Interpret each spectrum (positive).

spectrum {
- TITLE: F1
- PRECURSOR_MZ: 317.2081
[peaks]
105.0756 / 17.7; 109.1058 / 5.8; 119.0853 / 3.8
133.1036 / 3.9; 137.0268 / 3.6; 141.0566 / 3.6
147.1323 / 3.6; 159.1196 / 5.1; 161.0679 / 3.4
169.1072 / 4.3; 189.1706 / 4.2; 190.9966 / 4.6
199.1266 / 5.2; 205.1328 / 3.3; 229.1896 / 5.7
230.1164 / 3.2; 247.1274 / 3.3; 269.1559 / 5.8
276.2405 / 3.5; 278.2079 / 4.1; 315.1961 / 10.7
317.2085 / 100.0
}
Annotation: The ion is C18H30NaO3+. Another ion of the same compound would help confirm this. Eluted at 6.2 min.

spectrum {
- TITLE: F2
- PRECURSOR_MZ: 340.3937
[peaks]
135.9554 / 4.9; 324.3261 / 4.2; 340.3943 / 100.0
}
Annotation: Best ion formula, uncertain: C23H50N+. A better scan would help confirm this. Eluted at 11.4 min.

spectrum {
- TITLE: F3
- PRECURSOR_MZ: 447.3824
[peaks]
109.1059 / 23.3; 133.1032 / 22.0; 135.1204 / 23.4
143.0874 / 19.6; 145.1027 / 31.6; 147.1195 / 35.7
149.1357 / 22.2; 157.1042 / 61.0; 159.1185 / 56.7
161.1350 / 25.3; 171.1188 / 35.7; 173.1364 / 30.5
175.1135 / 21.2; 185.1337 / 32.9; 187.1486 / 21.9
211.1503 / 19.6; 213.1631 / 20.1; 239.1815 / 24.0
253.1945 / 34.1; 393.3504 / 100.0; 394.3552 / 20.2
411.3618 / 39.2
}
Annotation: Best ion formula, uncertain: C29H51O3+. Another ion of the same compound would help confirm this. Eluted at 8.7 min.

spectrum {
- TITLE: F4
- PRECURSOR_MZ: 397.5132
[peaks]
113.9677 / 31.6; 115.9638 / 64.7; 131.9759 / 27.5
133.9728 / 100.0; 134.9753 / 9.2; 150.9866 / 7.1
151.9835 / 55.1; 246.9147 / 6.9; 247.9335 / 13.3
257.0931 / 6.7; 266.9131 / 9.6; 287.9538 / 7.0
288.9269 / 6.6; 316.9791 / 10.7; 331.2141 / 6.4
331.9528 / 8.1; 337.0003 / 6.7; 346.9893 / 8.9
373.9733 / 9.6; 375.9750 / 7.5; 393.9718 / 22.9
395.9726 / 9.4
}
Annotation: Likely inorganic or metal-containing ion. (p = 0.80). Eluted at 12.8 min.

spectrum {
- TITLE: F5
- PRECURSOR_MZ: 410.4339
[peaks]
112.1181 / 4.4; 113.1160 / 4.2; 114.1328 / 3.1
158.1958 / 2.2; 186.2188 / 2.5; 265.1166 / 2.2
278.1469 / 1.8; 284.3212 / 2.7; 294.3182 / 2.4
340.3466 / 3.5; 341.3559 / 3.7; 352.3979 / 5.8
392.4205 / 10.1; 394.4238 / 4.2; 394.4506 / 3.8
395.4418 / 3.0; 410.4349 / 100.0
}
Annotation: Best ion formula, uncertain: C27H56NO+. A better scan would help confirm this. Eluted at 10.7 min.

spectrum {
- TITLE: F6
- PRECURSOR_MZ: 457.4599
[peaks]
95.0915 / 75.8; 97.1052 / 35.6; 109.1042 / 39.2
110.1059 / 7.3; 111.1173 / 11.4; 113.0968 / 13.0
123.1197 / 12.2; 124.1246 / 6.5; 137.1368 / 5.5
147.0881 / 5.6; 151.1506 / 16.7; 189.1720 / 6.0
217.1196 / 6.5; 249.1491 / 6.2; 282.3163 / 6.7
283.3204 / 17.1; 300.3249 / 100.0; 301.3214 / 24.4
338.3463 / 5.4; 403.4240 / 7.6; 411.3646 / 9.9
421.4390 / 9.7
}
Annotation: Fragments with one fitting formula: 111.1173 C8H15+. Eluted at 9.0 min.

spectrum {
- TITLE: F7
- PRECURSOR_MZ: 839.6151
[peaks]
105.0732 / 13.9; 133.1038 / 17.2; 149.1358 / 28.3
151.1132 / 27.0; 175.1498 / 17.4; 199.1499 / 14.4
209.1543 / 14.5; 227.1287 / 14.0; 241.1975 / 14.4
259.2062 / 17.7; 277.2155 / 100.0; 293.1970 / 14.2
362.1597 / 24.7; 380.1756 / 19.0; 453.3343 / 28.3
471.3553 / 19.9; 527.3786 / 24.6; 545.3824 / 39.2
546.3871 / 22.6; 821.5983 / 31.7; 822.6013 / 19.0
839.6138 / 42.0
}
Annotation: Unassigned. Eluted at 9.1 min.

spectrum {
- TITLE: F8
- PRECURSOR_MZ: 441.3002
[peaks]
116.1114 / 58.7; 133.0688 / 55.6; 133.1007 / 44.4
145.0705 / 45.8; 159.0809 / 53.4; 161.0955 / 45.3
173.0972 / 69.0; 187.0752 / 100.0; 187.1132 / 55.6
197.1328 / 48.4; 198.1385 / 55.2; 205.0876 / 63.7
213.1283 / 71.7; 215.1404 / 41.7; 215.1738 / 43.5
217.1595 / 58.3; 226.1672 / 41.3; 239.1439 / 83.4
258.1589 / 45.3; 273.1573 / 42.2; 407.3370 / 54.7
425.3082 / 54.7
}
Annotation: Best ion formula, uncertain: C28H41O4+. Eluted at 6.9 min.

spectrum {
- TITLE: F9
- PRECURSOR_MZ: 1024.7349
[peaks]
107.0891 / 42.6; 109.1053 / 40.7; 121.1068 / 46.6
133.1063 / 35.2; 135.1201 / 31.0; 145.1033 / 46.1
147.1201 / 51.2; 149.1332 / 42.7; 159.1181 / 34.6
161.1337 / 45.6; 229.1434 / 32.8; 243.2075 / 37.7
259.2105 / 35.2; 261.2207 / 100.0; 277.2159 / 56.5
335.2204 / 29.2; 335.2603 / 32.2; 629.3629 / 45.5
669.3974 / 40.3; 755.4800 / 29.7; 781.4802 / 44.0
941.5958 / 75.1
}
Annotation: Fragments with one fitting formula: 161.1337 C12H17+, 159.1181 C12H15+, 149.1332 C11H17+. Eluted at 8.7 min.

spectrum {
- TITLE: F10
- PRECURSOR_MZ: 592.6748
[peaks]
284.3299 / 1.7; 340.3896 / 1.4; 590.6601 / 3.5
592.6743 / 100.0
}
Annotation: The ion is C41H86N+. A better scan would help confirm this. Eluted at 12.0 min.

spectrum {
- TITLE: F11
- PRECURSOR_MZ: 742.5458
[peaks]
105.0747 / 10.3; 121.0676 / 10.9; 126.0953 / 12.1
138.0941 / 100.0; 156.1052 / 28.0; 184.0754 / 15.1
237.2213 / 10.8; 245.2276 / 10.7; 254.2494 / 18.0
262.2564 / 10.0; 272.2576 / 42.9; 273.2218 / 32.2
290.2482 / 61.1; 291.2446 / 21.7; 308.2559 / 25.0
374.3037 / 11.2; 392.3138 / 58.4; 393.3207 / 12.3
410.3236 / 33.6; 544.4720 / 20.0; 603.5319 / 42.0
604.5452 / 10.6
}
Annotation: Best ion formula, uncertain: C41H76NO10+. Eluted at 8.0 min.

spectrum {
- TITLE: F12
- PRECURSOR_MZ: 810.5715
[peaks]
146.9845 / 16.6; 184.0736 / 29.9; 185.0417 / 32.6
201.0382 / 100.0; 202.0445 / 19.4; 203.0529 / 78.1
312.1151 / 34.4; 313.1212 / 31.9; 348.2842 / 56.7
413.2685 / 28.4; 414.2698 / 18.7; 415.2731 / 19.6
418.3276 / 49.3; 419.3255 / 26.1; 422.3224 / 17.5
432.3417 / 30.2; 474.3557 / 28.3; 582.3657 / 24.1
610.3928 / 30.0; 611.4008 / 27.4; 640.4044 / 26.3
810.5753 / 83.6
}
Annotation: Unassigned. Eluted at 8.4 min.

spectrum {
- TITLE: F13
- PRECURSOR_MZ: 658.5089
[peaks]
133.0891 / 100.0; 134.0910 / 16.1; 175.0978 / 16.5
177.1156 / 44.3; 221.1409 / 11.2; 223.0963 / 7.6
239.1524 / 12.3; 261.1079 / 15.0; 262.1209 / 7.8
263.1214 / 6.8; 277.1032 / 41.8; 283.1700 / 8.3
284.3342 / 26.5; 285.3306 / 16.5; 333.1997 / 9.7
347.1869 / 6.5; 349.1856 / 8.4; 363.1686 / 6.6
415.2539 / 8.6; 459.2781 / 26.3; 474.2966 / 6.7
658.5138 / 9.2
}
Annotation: Best ion formula, uncertain: C33H72NO11+. (p = 0.68). Eluted at 7.0 min.
Peak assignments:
175.0978 C8H15O4+
177.1156 C11H15NO+•
221.1409 C10H21O5+
223.0963 C12H15O4+
239.1524 C13H21NO3+•
283.1700 C19H23O2+
284.3342 C19H42N+
349.1856 C16H29O8+
415.2539 C18H39O10+
474.2966 C20H44NO11+
658.5138 C33H72NO11+ (precursor)

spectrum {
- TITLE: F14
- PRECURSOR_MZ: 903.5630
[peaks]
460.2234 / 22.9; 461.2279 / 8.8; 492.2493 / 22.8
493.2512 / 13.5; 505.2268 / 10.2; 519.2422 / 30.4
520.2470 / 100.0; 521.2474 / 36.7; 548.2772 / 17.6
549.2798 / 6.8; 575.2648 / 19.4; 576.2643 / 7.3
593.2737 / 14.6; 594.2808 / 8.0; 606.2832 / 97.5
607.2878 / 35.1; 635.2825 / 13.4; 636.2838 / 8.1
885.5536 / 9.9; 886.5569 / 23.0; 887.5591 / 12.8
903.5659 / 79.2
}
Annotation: Best ion formula, uncertain: C55H75N4O7+. The call may need more than this one scan. (p = 0.63). Eluted at 10.7 min.
Peak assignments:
460.2234 C27H30N3O4+
548.2772 C31H38N3O6+
606.2832 C36H38N4O5+•
635.2825 C38H39N2O7+
885.5536 C55H73N4O6+ loss of H2O
903.5659 C55H75N4O7+ (precursor)

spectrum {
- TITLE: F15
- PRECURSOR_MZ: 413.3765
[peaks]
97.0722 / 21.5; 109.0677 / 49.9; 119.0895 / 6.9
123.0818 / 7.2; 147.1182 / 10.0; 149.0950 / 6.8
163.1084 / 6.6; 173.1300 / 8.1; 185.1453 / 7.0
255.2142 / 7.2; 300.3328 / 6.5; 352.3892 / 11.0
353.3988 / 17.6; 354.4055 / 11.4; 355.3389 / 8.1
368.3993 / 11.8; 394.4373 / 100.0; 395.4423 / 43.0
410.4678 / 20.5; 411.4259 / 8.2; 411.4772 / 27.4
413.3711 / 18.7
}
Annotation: Best ion formula, uncertain: C29H49O+. Much of the strong signal is not assigned to this ion. Eluted at 9.8 min.

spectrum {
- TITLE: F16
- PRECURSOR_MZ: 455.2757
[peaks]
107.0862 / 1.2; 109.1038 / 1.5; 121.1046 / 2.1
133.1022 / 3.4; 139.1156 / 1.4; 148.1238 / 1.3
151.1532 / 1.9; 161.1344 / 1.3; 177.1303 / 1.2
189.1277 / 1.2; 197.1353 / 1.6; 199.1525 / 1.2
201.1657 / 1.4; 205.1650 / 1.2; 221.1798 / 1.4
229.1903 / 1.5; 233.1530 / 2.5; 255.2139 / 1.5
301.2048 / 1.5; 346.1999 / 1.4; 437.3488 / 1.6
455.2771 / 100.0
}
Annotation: Fragments with one fitting formula: 161.1344 C12H17+, 133.1022 C10H13+, 107.0862 C8H11+. Eluted at 6.6 min.

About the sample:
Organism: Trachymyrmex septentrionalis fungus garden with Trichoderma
MS platform: impact
Sample: extract: dichloromethane-methanol 2:1; material: fungus garden; treatment: Trichoderma sp. JKS1921
Dataset: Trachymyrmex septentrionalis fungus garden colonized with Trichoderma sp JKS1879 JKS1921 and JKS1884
